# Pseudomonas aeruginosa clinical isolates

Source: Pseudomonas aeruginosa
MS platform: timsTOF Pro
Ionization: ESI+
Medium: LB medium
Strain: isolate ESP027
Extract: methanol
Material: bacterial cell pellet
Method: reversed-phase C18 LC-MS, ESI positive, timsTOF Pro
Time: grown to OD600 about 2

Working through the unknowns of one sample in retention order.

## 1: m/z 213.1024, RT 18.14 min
> 33 % at m/z 169.077 [C11H9N2+] 213.102 [C13H13N2O+ (precursor)].
8–33 % at m/z 87.098 102.045 143.061 [C9H7N2+] 144.081 [C10H10N+] 155.060 [C10H7N2+] 168.070 170.087 198.083.
Annotation: Tentatively Harmine, COc1ccc2c(c1)[nH]c1c(C)nccc12 or a related isomer (C13H12N2O, [M+H]+). Confidence 0.60.
Possible structures for C13H12N2O [M+H]+ (probability): Harmine, COc1ccc2c(c1)[nH]c1c(C)nccc12: 39%; 6-Methoxyharman, COc1ccc2[nH]c3c(C)nccc3c2c1: 17%; 7-methoxy-1-methyl-2H-pyrido[3,4-b]indole, COc1ccc2c3cc[nH]c(C)c-3nc2c1: 5%; 7-methoxy-1-methyl-5H-pyrido[4,3-b]indole, COc1ccc2c(c1)[nH]c1ccnc(C)c12: 4%; something else: 35%

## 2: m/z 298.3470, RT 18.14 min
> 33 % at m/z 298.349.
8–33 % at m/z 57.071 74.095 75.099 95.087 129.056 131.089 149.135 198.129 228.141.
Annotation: Ion formula probably C20H44N+.

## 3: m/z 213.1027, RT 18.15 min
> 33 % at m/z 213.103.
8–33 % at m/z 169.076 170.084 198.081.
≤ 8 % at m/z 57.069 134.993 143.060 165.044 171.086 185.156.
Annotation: The ion is C13H13N2O+. This scan alone may not settle the call.

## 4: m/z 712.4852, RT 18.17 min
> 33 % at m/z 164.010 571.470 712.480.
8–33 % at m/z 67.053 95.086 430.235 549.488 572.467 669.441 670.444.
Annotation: Fragments with one fitting formula: 95.086 C7H11+.

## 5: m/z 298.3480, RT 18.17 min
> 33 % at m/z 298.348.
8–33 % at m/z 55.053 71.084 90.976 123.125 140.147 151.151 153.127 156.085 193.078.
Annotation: The ion is C20H44N+. This scan alone may not settle the call.

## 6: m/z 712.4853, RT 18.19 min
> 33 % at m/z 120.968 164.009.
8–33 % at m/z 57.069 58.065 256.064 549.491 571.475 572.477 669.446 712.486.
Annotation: Fragments with one fitting formula: 58.065 C3H8N+, 57.069 C4H9+.

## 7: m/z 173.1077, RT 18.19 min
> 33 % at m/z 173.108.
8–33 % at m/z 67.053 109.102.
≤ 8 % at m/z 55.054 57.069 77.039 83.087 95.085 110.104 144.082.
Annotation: The ion is C11H13N2+. This scan alone may not settle the call.

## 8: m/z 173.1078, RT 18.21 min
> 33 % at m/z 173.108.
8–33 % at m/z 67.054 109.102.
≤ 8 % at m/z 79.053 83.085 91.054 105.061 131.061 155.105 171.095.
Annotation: Ion formula probably C11H13N2+.
